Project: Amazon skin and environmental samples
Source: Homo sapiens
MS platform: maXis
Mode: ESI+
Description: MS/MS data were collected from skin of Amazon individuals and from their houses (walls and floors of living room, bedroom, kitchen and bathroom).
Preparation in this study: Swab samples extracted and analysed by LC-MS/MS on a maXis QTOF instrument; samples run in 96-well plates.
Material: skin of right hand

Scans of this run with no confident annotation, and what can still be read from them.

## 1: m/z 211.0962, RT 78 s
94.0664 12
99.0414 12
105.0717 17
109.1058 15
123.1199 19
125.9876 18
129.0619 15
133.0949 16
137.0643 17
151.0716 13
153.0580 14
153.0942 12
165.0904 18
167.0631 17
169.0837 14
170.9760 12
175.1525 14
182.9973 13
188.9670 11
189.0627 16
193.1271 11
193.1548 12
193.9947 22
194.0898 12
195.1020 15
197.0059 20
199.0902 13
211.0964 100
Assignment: Ion formula probably C11H15O4+. A better scan would help confirm this. Some main peaks are unassigned, so the spectrum may be mixed.

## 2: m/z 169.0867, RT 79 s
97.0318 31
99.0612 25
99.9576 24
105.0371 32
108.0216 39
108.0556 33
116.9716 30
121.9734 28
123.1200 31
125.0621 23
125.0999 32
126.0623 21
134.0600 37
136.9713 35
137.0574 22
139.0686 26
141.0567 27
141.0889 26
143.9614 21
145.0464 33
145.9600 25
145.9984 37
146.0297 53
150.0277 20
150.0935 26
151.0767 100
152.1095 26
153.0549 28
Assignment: Losses from the precursor: H2O to 151.0767. Small ions: 153.0549 C8H9O3+. No formula scored well. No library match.

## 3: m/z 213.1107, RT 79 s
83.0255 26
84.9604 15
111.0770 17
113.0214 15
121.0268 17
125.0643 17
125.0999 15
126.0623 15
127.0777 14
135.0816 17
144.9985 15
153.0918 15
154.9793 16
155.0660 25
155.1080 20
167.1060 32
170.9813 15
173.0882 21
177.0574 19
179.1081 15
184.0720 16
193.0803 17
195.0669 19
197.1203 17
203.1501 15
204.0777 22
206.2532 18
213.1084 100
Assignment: Losses from the precursor: CH2O2 to 167.1060. No formula scored well. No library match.

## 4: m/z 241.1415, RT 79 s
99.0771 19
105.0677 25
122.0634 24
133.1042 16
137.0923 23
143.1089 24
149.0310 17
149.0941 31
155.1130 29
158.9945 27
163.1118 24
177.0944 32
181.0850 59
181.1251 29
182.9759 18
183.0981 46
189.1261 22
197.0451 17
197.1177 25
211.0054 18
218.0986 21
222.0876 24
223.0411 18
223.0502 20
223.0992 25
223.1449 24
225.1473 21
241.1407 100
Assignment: Ion formula probably C11H22NaO4+.

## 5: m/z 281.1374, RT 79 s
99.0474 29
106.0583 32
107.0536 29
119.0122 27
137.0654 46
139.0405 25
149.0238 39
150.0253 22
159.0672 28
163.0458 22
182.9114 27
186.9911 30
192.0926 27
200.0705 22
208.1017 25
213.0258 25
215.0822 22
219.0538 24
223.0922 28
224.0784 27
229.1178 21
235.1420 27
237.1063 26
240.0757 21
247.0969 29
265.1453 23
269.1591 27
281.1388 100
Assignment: Ion formula probably C15H21O5+. The call may need more than this one scan. Some main peaks are unassigned, so the spectrum may be mixed.

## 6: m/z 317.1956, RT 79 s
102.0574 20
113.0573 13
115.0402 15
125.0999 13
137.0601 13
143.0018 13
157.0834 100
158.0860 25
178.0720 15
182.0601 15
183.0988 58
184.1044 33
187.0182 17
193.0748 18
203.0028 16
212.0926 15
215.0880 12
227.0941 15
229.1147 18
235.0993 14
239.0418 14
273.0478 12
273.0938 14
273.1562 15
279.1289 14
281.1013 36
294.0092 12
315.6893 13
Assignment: No formula scored well. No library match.

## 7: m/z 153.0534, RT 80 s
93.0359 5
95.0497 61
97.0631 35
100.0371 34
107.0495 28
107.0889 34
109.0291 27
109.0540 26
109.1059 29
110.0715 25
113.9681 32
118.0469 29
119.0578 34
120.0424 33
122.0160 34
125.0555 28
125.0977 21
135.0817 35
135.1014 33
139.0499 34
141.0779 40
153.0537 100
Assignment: Ion formula probably C6H10NaO3+. A better scan would help confirm this. Some main peaks are unassigned, so the spectrum may be mixed.

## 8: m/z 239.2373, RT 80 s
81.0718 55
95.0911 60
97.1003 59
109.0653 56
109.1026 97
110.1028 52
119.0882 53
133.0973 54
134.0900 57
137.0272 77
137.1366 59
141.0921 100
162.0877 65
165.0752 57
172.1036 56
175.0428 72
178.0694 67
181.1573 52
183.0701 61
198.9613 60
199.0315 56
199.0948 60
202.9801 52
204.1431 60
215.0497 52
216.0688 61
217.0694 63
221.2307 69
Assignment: Ion formula probably C16H31O+. Some main peaks are unassigned, so the spectrum may be mixed.

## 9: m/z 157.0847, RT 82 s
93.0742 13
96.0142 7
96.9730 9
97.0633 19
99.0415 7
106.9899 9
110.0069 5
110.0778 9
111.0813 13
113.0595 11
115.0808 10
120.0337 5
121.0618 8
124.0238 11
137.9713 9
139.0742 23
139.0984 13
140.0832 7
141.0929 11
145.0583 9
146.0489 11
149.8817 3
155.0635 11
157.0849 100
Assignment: Losses from the precursor: H2O to 139.0742, C2H4O2 to 97.0633. No formula scored well. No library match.

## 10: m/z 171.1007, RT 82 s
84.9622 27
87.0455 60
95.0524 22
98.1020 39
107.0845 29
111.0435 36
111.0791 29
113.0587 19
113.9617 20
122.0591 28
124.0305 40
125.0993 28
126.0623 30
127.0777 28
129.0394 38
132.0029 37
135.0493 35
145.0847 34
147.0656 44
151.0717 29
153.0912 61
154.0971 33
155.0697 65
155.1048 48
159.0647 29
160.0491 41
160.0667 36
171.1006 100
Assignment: Ion formula probably C9H15O3+. A better scan would help confirm this. Some main peaks are unassigned, so the spectrum may be mixed.

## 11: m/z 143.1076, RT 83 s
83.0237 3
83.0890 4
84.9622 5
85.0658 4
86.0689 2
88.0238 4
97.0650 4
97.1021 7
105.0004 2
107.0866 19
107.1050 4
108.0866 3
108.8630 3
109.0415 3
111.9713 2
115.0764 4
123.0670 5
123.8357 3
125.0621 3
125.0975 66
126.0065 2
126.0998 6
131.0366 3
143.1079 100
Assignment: The ion is C8H15O2+. A better scan would help confirm this.

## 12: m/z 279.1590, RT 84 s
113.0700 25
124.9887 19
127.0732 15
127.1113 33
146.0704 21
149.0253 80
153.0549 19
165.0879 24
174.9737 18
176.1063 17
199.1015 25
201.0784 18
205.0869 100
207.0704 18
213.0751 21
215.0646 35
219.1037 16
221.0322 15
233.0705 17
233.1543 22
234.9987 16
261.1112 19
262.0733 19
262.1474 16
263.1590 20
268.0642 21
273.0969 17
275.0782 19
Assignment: Ion C16H23O4+, likely [M+H]+ of C16H22O4; structure open. Some main peaks are unassigned, so the spectrum may be mixed.

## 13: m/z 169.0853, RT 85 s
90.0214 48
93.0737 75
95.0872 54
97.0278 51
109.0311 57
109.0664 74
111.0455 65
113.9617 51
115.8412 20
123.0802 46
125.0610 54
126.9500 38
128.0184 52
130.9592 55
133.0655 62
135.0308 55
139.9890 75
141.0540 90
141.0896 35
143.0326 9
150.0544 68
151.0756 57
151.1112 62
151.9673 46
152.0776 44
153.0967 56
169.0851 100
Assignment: Ion formula probably C9H13O3+. Some main peaks are unassigned, so the spectrum may be mixed.

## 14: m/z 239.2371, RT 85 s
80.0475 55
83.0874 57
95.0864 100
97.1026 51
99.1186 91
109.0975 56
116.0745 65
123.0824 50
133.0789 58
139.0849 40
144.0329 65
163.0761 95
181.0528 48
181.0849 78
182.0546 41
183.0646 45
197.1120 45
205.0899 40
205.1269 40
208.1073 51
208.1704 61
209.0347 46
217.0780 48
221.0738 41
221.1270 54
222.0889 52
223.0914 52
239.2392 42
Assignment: Ion formula probably C16H31O+. Some main peaks are unassigned, so the spectrum may be mixed.

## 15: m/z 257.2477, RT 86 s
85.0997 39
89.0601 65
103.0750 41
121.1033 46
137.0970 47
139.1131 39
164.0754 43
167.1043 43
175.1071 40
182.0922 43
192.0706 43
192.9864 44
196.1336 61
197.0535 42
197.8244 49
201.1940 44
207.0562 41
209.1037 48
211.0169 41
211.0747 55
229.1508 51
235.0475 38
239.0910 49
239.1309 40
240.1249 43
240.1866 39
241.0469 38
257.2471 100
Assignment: Ion formula probably C16H33O2+. Some main peaks are unassigned, so the spectrum may be mixed.

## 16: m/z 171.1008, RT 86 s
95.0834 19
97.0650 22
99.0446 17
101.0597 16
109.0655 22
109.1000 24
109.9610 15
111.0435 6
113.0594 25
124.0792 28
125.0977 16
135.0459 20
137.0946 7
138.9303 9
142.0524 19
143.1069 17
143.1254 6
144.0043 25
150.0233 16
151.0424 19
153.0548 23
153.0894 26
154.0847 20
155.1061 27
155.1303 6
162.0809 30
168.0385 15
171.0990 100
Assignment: Losses from the precursor: H2O to 153.0894, CO to 143.1069. Small ions: 109.0655 C7H9O+, 99.0446 C5H7O2+. No formula scored well. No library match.

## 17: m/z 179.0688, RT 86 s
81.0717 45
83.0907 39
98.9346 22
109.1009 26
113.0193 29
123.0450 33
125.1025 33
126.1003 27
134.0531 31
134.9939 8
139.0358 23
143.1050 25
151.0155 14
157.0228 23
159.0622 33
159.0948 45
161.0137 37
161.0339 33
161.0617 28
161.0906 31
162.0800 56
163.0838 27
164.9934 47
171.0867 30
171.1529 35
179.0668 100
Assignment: Ion formula probably C8H12NaO3+. Another ion of the same compound would help confirm this. Some main peaks are unassigned, so the spectrum may be mixed.

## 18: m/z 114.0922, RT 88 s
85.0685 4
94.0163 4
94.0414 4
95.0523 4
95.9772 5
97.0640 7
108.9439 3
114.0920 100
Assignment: The ion is C6H12NO+.

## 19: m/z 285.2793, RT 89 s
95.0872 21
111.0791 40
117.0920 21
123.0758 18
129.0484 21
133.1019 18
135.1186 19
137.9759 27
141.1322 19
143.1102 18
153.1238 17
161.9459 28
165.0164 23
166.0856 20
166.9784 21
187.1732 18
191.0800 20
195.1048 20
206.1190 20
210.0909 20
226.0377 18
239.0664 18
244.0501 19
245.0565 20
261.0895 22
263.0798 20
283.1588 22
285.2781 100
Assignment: Ion formula probably C18H37O2+. Some main peaks are unassigned, so the spectrum may be mixed.
